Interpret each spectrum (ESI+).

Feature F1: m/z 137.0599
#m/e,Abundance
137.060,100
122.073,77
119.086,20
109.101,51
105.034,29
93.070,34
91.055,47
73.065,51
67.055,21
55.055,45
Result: Likely formula C8H8O2 ([M+H]+, ion C8H9O2+). Confidence 0.80. The spectrum may be mixed. Retention 2.0 min. Collision energy 30.
Peak assignments: 137.060 precursor; 105.034 C7H5O+ loss of CH4O; 93.070 C7H9+ loss of CO2; 91.055 C7H7+ loss of CH2O2; 67.055 C5H7+ loss of C3H2O2; 55.055 C4H7+ loss of C4H2O2
Structure candidates for C8H8O2 [M+H]+, most likely first: Methyl benzoate, COC(=O)c1ccccc1, p=0.36; Phenylacetic acid, O=C(O)Cc1ccccc1, p=0.09; none of these, p=0.55

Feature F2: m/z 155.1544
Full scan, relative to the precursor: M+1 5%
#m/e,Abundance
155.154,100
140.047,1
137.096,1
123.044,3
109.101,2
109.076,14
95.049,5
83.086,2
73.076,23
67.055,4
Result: Likely formula C9H18N2 ([M+H]+, ion C9H19N2+). Class: Organonitrogen compounds. Confidence 0.87. Retention 2.1 min. Collision energy 30.
Peak assignments: 155.154 precursor; 109.101 C8H13+ loss of CH6N2; 83.086 C6H11+ loss of C3H8N2; 73.076 C3H9N2+ loss of C6H10; 67.055 C5H7+ loss of C4H12N2
Structure candidates for C9H18N2 [M+H]+, most likely first: N'-cyclohexyl-N,N-dimethylmethanimidamide, CN(C)C=NC1CCCCC1, p=0.07; N'-cyclohexylpropanimidamide, CCC(N)=NC1CCCCC1, p=0.05; none of these, p=0.88

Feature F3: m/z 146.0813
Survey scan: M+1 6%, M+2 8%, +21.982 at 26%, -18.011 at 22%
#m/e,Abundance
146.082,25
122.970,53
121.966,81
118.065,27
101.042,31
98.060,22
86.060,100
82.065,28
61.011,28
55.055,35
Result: Likely formula C6H11NO3 ([M+H]+, ion C6H12NO3+). Retention 2.1 min. Collision energy 30.

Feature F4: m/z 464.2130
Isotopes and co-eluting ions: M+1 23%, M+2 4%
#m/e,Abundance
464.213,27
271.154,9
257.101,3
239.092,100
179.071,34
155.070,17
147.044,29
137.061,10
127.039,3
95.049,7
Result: Best ion formula, uncertain: C20H34NO11+. Confidence 0.50. Retention 1.9 min. Collision energy 30.
Peak assignments: 464.213 precursor; 271.154 C14H23O5+ loss of C6H11NO6; 239.092 C12H15O5+; 179.071 C10H11O3+; 155.070 C8H11O3+; 147.044 C9H7O2+; 137.061 C8H9O2+; 95.049 C6H7O+

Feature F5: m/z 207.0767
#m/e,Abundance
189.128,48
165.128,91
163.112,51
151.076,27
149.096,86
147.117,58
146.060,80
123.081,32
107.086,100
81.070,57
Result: The ion is C10H11N2O3+. This scan alone may not settle the call. The spectrum may be mixed. Retention 2.0 min. Collision energy 30.

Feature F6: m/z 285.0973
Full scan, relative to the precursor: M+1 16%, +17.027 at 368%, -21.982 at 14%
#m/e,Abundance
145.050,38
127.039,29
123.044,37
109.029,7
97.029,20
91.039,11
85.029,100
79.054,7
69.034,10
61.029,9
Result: Tentatively Benzoyl-beta-D-glucoside, O=C(OC1OC(CO)C(O)C(O)C1O)c1ccccc1 or a related isomer (C13H16O7, [M+H]+). Class: Organooxygen compounds. Confidence 0.64. Retention 2.1 min. Collision energy 30.
Peak assignments: 145.050 C6H9O4+ loss of C7H8O3; 127.039 C6H7O3+ loss of C7H10O4; 123.044 C7H7O2+ loss of C6H10O5; 109.029 C6H5O2+ loss of C7H12O5; 97.029 C5H5O2+ loss of C8H12O5; 91.039 C3H7O3+ loss of C10H10O4; 85.029 C4H5O2+; 79.054 C6H7+; 69.034 C4H5O+; 61.029 C2H5O2+
Structure candidates for C13H16O7 [M+H]+, most likely first: Benzoyl-beta-D-glucoside, O=C(OC1OC(CO)C(O)C(O)C1O)c1ccccc1, p=0.64; none of these, p=0.36

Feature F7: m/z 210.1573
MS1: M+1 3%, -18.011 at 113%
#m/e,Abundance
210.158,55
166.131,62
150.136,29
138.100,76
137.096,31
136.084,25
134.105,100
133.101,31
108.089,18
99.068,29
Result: The ion is C13H21O2+. What was isolated is the M+1 isotope of that ion. Retention 2.1 min. Collision energy 30.

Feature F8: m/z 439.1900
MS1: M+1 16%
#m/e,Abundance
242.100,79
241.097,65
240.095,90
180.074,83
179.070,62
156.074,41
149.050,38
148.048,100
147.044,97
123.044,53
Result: Small ions: 123.044 C7H7O2+. No formula scored well. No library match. Retention 1.9 min. Collision energy 30.

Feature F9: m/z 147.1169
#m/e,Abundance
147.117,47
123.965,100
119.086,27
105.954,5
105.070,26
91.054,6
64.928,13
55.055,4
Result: Best ion formula, uncertain: C11H15+. Much of the strong signal is not assigned to this ion. The spectrum may be mixed. Retention 2.1 min. Collision energy 30.

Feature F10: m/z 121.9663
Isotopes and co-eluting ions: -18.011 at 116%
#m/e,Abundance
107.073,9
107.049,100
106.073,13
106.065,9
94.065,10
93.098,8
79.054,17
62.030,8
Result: No formula scored well. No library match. Retention 2.1 min. Collision energy 30.

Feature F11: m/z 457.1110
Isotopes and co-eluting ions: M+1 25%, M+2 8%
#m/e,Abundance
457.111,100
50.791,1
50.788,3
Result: Best ion formula, uncertain: C21H22NaO10+. This scan alone may not settle the call. Retention 1.9 min. Collision energy 30.

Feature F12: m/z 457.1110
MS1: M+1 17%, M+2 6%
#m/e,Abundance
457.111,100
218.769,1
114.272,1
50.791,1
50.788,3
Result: Best ion formula, uncertain: C21H22NaO10+. This scan alone may not settle the call. Retention 2.0 min. Collision energy 30.

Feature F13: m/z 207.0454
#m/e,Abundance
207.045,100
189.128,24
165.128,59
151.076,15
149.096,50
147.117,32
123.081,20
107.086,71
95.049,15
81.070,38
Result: No formula scored well. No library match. The spectrum may be mixed. Retention 2.0 min. Collision energy 30.

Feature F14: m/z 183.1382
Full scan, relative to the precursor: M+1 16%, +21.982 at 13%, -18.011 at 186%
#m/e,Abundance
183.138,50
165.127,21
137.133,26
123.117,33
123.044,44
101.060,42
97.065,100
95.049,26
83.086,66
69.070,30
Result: Likely formula C11H18O2 ([M+H]+, ion C11H19O2+). Confidence 0.82. Retention 2.1 min. Collision energy 30.
Peak assignments: 183.138 precursor; 165.127 C11H17O+ loss of H2O; 137.133 C10H17+ loss of CH2O2; 123.117 C9H15+ loss of C2H4O2; 101.060 C5H9O2+ loss of C6H10; 97.065 C6H9O+ loss of C5H10O; 95.049 C6H7O+ loss of C5H12O; 83.086 C6H11+ loss of C5H8O2; 69.070 C5H9+ loss of C6H10O2

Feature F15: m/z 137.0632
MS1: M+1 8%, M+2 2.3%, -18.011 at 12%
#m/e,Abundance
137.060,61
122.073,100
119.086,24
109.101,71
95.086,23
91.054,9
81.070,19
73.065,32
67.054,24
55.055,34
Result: Small ions: 73.065 C4H9O+. No formula scored well. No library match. Retention 2.1 min. Collision energy 30.

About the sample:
Source: Arabidopsis thaliana
MS platform: Thermo Q Exactive HF hybrid Orbitrap
This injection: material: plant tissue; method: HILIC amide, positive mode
Dataset: Arabidopsis Nit1 knockout metabolomics
Repository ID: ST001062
